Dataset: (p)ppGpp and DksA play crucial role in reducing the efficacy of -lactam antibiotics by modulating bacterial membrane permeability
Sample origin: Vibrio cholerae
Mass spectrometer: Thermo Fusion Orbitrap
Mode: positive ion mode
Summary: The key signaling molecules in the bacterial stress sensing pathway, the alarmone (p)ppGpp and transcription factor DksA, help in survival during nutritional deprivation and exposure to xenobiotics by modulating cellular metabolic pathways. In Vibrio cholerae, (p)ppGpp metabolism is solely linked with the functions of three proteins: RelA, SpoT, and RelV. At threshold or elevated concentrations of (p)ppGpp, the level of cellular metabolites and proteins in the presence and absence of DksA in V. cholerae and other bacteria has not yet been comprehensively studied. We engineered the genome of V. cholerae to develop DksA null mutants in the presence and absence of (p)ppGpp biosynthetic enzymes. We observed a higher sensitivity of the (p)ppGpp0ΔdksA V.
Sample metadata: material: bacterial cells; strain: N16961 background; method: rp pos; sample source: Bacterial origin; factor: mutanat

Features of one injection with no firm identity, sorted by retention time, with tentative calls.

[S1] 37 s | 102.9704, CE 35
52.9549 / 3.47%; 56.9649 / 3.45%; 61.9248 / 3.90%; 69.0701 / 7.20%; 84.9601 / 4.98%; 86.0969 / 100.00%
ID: Likely inorganic or metal-containing ion. This scan alone may not settle the call. Confidence 0.78. The spectrum may be mixed.

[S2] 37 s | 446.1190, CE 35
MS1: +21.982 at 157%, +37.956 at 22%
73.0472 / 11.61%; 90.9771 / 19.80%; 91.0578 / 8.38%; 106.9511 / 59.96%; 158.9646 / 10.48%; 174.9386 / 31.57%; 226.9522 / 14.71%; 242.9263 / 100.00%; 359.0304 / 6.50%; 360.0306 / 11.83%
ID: Likely siloxane background ion. This scan alone may not settle the call. Confidence 0.93.

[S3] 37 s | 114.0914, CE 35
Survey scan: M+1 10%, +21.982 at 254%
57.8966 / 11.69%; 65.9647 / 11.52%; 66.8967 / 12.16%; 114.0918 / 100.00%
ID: The ion is C6H12NO+.
